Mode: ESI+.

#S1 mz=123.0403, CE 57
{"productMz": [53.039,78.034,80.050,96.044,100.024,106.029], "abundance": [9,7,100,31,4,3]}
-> Small ions: 53.039 C4H5+. The spectrum may be mixed. tR 10.1 min.

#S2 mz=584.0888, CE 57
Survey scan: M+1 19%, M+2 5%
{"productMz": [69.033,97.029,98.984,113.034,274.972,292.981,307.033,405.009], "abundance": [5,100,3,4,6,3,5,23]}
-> [M+NH4]+ of C15H24N2O17P2; a weak lead is Uridine diphosphate glucose, O=c1nc(O)ccn1C1OC(COP(=O)(O)OP(=O)(O)OC2OC(CO)C(O)C(O)C2O)C(O)C1O or something close to it. Class: Pyrimidine nucleotides. Estimated probability 0.59. tR 10.1 min.
Peak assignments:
- m/z 69.033 C4H5O+
- m/z 97.029 C5H5O2+
- m/z 274.972 C5H9O9P2+
- m/z 307.033 C9H12N2O8P+
- m/z 405.009 C9H15N2O12P2+ loss of C6H13NO5
Chance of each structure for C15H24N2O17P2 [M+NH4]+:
- Uridine diphosphate glucose, O=c1nc(O)ccn1C1OC(COP(=O)(O)OP(=O)(O)OC2OC(CO)C(O)C(O)C2O)C(O)C1O 0.59
- other 0.41

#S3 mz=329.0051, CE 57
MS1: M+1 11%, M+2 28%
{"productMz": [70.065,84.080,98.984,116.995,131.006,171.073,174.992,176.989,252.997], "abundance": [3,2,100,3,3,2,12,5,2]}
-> Tentative composition C9H19Cl3O4P+. The selected precursor is its M+2 isotope peak. Estimated probability 0.78. tR 10.1 min.

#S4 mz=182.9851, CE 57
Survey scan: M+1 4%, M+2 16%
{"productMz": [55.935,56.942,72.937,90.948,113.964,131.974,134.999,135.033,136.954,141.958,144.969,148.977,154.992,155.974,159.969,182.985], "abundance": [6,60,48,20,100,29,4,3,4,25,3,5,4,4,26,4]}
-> Likely inorganic or metal-containing ion. Estimated probability 0.80. tR 10.1 min.

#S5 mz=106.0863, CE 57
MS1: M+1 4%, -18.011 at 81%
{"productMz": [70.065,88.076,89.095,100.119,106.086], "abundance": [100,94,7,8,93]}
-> Likely formula C4H11NO2 ([M+H]+, ion C4H12NO2+). Estimated probability 0.87. tR 10.1 min.
Peak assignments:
- m/z 70.065 C4H8N+ loss of 2 H2O
- m/z 88.076 C4H10NO+ loss of H2O
- m/z 106.086 C4H12NO2+ (precursor)
Chance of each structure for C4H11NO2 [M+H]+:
- Diethanolamine, OCCNCCO 0.07
- 1-[hydroxy(methyl)amino]propan-2-ol, CC(O)CN(C)O 0.07
- 1-aminobutane-1,3-diol, CC(O)CC(N)O 0.05
- 1-(methylamino)propane-2,2-diol, CNCC(C)(O)O 0.03
- other 0.78

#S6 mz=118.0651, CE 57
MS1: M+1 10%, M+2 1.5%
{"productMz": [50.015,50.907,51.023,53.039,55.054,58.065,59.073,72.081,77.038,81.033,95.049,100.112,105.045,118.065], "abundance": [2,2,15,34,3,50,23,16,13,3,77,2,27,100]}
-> The ion is C8H8N+. tR 10.1 min.

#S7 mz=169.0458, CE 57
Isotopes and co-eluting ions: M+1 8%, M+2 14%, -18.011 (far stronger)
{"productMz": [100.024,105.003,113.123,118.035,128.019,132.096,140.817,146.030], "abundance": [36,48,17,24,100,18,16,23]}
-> Probably not a sample metabolite as such: magnesium adduct ion, MgC5H9N2O3+. Estimated probability 0.93. tR 10.1 min.

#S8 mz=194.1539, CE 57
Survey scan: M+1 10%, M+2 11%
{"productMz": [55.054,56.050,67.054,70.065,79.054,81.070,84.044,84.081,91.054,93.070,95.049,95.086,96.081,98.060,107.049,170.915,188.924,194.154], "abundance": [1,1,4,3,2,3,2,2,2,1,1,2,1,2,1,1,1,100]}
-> Likely formula C12H19NO ([M+H]+, ion C12H20NO+). Estimated probability 0.84. tR 10.2 min.
Peak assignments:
- m/z 55.054 C4H7+ loss of C8H13NO
- m/z 56.050 C3H6N+ loss of C9H14O
- m/z 67.054 C5H7+ loss of C7H13NO
- m/z 70.065 C4H8N+ loss of C8H12O
- m/z 79.054 C6H7+ loss of C6H13NO
- m/z 81.070 C6H9+ loss of C6H11NO
- m/z 84.044 C4H6NO+ loss of C8H14
- m/z 84.081 C5H10N+ loss of C7H10O
- m/z 91.054 C7H7+ loss of C5H13NO
- m/z 93.070 C7H9+ loss of C5H11NO
- m/z 95.049 C6H7O+ loss of C6H13N
- m/z 95.086 C7H11+ loss of C5H9NO
- m/z 96.081 C6H10N+ loss of C6H10O
- m/z 98.060 C5H8NO+ loss of C7H12
- m/z 107.049 C7H7O+ loss of C5H13N
- m/z 194.154 C12H20NO+ (precursor)
Chance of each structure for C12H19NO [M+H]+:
- 1-azatricyclo[7.3.1.05,13]tridecan-2-one, O=C1CCC2CCCC3CCCN1C32 0.15
- 4-methyl-9-azatricyclo[7.3.0.03,5]dodecan-8-one, CC1C2CCC(=O)N3CCCC3CC12 0.06
- C=CCC1CCCC(=O)N2CCCC12 0.05
- other 0.74

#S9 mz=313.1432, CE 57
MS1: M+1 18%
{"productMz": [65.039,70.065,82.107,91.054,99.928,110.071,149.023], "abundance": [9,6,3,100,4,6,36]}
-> [M+H]+ of C19H20O4; probably Benzyl butyl phthalate, CCCCOC(=O)c1ccccc1C(=O)OCc1ccccc1 or a near isomer. Class: Benzene and substituted derivatives. Estimated probability 0.84. tR 10.2 min.
Peak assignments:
- m/z 65.039 C5H5+
- m/z 91.054 C7H7+
- m/z 149.023 C8H5O3+ loss of C11H16O
Chance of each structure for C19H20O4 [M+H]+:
- Benzyl butyl phthalate, CCCCOC(=O)c1ccccc1C(=O)OCc1ccccc1 0.84
- other 0.16

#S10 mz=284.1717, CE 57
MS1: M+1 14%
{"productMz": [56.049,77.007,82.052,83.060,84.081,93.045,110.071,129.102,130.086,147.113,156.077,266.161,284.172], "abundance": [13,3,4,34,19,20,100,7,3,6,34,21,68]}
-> [M+H]+ of C12H21N5O3; a weak lead is Histidinyl-Lysine, NCCCCC(NC(=O)C(N)Cc1c[nH]cn1)C(=O)O or something close to it. Class: Carboxylic acids and derivatives. Estimated probability 0.51. tR 10.2 min.
Peak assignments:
- m/z 56.049 C3H6N+
- m/z 83.060 C4H7N2+
- m/z 84.081 C5H10N+
- m/z 93.045 C5H5N2+ loss of C7H17N3O3
- m/z 110.071 C5H8N3+ loss of C7H14N2O3
- m/z 129.102 C6H13N2O+ loss of C6H9N3O2
- m/z 147.113 C6H15N2O2+ loss of C6H7N3O
- m/z 156.077 C6H10N3O2+ loss of C6H12N2O
- m/z 266.161 C12H20N5O2+ loss of H2O
- m/z 284.172 C12H22N5O3+ (precursor)
Chance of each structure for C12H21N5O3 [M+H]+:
- Histidinyl-Lysine, NCCCCC(NC(=O)C(N)Cc1c[nH]cn1)C(=O)O 0.33
- lysylhistidine, NCCCCC(N)C(=O)NC(Cc1cnc[nH]1)C(=O)O 0.14
- other 0.53

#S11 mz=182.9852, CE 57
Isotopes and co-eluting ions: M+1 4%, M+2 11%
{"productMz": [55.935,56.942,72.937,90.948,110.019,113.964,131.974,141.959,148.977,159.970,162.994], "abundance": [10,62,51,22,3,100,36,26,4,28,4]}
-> Likely inorganic or metal-containing ion. Estimated probability 0.80. tR 10.2 min.

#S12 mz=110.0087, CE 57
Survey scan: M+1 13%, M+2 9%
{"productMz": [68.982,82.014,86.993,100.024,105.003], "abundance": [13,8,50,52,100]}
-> Probably not a sample metabolite as such: magnesium adduct ion, MgC3H4NO2+. Estimated probability 0.97. tR 10.2 min.

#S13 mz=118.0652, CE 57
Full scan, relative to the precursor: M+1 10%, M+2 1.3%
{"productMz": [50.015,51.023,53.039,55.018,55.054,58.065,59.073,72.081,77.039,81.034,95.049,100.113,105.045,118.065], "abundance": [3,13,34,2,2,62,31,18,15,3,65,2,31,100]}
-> The ion is C8H8N+. tR 10.2 min.

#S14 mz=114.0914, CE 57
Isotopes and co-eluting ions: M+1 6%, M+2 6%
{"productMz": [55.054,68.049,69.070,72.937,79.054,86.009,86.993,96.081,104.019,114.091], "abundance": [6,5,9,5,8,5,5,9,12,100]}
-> The ion is C6H12NO+. Estimated probability 1.00. tR 10.2 min.
Peak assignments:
- m/z 55.054 C4H7+ loss of C2H5NO
- m/z 68.049 C4H6N+ loss of C2H6O
- m/z 69.070 C5H9+ loss of CH3NO
- m/z 79.054 C6H7+ loss of H2O + NH3
- m/z 96.081 C6H10N+ loss of H2O
- m/z 114.091 C6H12NO+ (precursor)
Chance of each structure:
- Caprolactam, OC1=NCCCCC1 as [M+H]+ 0.38
- Aminocaproic acid, NCCCCCC(=O)O as [M+H-H2O]+ 0.10
- Cyclohexanone oxime, ON=C1CCCCC1 as [M+H]+ 0.05
- other 0.47

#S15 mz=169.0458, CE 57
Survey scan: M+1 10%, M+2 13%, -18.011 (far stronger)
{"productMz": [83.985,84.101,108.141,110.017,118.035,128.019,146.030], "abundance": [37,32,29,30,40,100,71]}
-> Probably not a sample metabolite as such: magnesium adduct ion, MgC5H9N2O3+. Estimated probability 0.65. tR 10.2 min.

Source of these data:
Sample origin: Homo sapiens
Acquired on: Thermo Q Exactive HF hybrid Orbitrap
Study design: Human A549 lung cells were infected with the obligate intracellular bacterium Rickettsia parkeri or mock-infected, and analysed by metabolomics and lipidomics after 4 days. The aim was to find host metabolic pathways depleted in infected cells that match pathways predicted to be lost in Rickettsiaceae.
Time: 4 days
Strain: A549
Material: A549 cells
Treatment: mock infection (DMEM only)
Sample metadata: genotype: Human
Title: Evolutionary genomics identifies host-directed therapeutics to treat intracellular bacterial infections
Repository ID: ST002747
